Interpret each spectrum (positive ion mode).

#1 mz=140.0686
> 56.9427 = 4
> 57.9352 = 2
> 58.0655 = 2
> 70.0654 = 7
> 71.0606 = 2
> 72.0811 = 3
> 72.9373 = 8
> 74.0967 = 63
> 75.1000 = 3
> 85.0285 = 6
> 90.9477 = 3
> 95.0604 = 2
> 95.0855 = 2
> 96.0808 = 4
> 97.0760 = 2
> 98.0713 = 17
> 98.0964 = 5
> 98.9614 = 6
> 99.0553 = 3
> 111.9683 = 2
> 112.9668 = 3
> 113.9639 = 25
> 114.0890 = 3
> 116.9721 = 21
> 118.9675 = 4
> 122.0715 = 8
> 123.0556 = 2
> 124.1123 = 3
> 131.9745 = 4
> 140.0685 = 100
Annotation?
By mass alone: 98.0713 C4H8N3+, 70.0654 C4H8N+. It comes off at 396 s.

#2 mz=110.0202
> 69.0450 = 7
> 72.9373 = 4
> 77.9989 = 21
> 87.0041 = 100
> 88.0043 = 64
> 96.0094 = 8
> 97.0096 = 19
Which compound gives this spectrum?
Reads as magnesium adduct ion (MgC2H4N3O+). It comes off at 397 s.

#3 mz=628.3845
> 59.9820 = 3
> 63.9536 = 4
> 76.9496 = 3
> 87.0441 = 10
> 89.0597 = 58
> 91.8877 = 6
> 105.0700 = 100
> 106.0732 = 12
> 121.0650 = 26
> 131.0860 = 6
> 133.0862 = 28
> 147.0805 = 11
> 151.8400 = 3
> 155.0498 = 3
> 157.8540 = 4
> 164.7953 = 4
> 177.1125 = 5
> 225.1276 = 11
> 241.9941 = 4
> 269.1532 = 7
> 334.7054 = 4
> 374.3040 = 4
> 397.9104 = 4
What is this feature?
Candidate ion formulas, none certain: C36H54NO8+, score 0.57. Assuming C36H54NO8+: fragment formulas: 269.1532 C18H21O2+, 225.1276 C16H17O+, 147.0805 C10H11O+, 131.0860 C10H11+, 121.0650 C8H9O+, 105.0700 C8H9+, 87.0441 C4H7O2+. It comes off at 398 s.

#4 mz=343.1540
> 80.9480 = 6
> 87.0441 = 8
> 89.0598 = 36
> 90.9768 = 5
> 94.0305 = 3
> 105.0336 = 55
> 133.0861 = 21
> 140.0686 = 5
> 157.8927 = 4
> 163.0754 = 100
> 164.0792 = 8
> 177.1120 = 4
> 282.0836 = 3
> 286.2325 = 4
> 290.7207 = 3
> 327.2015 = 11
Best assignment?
Tentatively Di(propylene glycol) dibenzoate, CC(COCC(C)OC(=O)c1ccccc1)OC(=O)c1ccccc1 (C20H22O5, [M+H]+). Class: Benzene and substituted derivatives. It comes off at 398 s.
Annotated peaks: 87.0441 C4H7O2+; 105.0336 C7H5O+; 163.0754 C10H11O2+
Chance of each structure for C20H22O5 [M+H]+: Di(propylene glycol) dibenzoate, CC(COCC(C)OC(=O)c1ccccc1)OC(=O)c1ccccc1, p=0.57; 2-(2-benzoyloxypropoxy)propyl benzoate, CC(COC(=O)c1ccccc1)OCC(C)OC(=O)c1ccccc1, p=0.11; 3-(3-benzoyloxypropoxy)propyl benzoate, O=C(OCCCOCCCOC(=O)c1ccccc1)c1ccccc1, p=0.10; 2-(1-benzoyloxypropan-2-yloxy)propyl benzoate, CC(COC(=O)c1ccccc1)OC(C)COC(=O)c1ccccc1, p=0.09; other, p=0.13

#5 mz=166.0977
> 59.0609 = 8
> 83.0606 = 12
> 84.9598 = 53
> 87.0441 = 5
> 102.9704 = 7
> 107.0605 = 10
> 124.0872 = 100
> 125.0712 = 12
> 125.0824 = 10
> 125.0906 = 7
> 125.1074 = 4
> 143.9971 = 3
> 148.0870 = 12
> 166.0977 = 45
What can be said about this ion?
Ion C8H12N3O+, likely [M+H]+ of C8H11N3O; structure open. It comes off at 398 s.
Annotated peaks: 59.0609 C2H7N2+; 83.0606 C4H7N2+ loss of C4H5NO; 107.0605 C6H7N2+ loss of C2H5NO; 124.0872 C6H10N3+ loss of C2H2O; 125.0712 C6H9N2O+ loss of C2H3N; 148.0870 C8H10N3+ loss of H2O; 166.0977 C8H12N3O+ (precursor)
Chance of each structure for C8H11N3O [M+H]+: N-(2,4-diaminophenyl)acetamide, CC(=O)Nc1ccc(N)cc1N, p=0.08; CC(=O)Nc1cnc(C)nc1C (in silico), p=0.05; N-(2,5-dimethylpyrimidin-4-yl)acetamide, CC(=O)Nc1nc(C)ncc1C (in silico), p=0.03; other, p=0.84

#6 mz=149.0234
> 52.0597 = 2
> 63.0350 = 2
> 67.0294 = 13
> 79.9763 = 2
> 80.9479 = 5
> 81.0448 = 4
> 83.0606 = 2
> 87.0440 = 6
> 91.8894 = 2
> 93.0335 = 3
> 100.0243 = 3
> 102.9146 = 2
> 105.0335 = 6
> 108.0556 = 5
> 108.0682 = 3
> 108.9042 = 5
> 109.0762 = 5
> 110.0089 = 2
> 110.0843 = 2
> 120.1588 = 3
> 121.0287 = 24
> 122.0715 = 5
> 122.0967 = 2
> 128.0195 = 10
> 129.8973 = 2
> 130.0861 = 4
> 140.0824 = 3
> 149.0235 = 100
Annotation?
Composition C8H5O3+; not identified further. It comes off at 402 s.

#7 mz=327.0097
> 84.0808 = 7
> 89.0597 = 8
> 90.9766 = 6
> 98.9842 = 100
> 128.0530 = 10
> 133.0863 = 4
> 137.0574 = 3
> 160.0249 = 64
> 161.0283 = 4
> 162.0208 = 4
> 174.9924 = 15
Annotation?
Ion formula probably C9H19Cl3O4P+. A better scan would help confirm this. It comes off at 402 s.
Chance of each structure for C9H18Cl3O4P [M+H]+: Tris(1-chloro-2-propyl)phosphate, CC(CCl)OP(=O)(OC(C)CCl)OC(C)CCl, p=0.22; bis(1-chloropropan-2-yl) 2-chloropropyl phosphate, CC(Cl)COP(=O)(OC(C)CCl)OC(C)CCl, p=0.04; Tris(2-chloropropyl) phosphate, CC(Cl)COP(=O)(OCC(C)Cl)OCC(C)Cl, p=0.03; other, p=0.71

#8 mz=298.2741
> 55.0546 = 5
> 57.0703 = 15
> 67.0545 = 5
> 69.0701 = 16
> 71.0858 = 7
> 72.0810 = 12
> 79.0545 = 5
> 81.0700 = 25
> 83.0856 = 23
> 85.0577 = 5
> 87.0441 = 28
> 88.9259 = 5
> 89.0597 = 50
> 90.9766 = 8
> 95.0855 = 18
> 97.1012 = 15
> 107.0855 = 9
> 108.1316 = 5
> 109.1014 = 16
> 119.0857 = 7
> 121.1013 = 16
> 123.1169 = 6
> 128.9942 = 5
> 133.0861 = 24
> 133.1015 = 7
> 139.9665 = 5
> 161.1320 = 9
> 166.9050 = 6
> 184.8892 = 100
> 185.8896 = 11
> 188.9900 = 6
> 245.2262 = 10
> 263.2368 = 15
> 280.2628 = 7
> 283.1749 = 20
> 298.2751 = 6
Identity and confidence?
Composition C18H36NO2+; not identified further. It comes off at 403 s.
Annotated peaks: 55.0546 C4H7+; 57.0703 C4H9+; 67.0545 C5H7+; 69.0701 C5H9+; 71.0858 C5H11+; 79.0545 C6H7+; 81.0700 C6H9+; 83.0856 C6H11+; 87.0441 C4H7O2+; 95.0855 C7H11+; 97.1012 C7H13+; 107.0855 C8H11+; 109.1014 C8H13+; 119.0857 C9H11+; 121.1013 C9H13+; 123.1169 C9H15+; 133.1015 C10H13+; 161.1320 C12H17+; 245.2262 C18H29+ loss of 2 H2O + NH3; 263.2368 C18H31O+ loss of H2O + NH3; 280.2628 C18H34NO+ loss of H2O; 298.2751 C18H36NO2+ (precursor)

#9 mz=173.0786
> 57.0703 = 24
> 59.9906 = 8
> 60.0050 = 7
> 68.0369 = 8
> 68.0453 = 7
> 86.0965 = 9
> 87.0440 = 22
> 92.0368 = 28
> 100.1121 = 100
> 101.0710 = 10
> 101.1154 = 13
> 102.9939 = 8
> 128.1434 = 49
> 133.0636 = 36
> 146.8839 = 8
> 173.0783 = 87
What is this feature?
Ion formula probably C6H14NaO4+. This ion alone may not settle the call. Much of the strong signal is not assigned to this ion. It comes off at 404 s.

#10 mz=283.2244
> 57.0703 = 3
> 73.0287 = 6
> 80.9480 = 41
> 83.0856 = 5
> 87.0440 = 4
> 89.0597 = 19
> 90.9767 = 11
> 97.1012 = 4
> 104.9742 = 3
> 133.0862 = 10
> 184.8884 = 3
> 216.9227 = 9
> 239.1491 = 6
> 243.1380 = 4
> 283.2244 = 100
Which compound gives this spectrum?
Likely inorganic or metal-containing ion. A better scan would help confirm this. It comes off at 404 s.

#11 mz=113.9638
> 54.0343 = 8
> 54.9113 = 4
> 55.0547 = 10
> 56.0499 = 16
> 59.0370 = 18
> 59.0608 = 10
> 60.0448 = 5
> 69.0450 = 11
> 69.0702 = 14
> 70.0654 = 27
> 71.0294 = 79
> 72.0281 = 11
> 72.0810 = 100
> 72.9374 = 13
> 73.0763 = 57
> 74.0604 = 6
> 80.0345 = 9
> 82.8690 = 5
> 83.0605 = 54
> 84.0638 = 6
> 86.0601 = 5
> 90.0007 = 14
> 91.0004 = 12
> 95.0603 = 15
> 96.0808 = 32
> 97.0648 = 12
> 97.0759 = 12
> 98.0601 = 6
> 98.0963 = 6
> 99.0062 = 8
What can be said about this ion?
Unassigned. It comes off at 405 s.

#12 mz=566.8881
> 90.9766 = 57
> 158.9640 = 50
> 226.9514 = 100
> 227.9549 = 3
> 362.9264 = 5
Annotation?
Likely inorganic or metal-containing ion. It comes off at 405 s.

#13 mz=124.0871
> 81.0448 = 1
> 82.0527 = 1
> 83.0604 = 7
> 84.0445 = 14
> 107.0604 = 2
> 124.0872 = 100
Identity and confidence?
Composition C6H10N3+; not identified further. It comes off at 406 s.

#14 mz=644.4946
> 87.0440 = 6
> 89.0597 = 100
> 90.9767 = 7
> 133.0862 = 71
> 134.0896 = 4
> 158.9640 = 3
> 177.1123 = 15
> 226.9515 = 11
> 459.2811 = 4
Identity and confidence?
Ion C32H70NO11+, likely [M+NH4]+ of C32H66O11; structure open. Class: Organooxygen compounds. It comes off at 409 s.
Annotated peaks: 87.0440 C4H7O2+; 89.0597 C4H9O2+; 133.0862 C6H13O3+; 177.1123 C8H17O4+
Chance of each structure for C32H66O11 [M+NH4]+: CCCCCCCCCCCCOCCOCCOCCOCCOCCOCCOCCOCCOCCOCCO, p=0.37; CC(C)CC(C)CC(CC(C)C)OCCOCCOCCOCCOCCOCCOCCOCCOCCOCCO, p=0.06; CCCCCCCCCCC(C)OCCOCCOCCOCCOCCOCCOCCOCCOCCOCCO (in silico), p=0.04; other, p=0.53

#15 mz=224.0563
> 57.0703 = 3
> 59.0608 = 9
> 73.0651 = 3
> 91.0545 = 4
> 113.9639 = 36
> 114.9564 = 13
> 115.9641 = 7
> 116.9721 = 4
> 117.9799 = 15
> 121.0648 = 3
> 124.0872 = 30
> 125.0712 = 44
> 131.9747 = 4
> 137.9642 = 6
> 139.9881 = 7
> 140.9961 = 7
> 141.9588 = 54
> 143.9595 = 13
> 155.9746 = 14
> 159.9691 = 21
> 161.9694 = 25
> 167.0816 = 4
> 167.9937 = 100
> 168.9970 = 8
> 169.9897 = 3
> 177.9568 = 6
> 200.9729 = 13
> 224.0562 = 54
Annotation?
Reads as iron adduct ion (FeC4H16N4O3+). It comes off at 409 s.

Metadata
Mass spectrometer: Q Exactive
Study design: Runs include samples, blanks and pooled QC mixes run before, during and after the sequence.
Data set: Laboratory UC Berkeley Metabolomics
MassIVE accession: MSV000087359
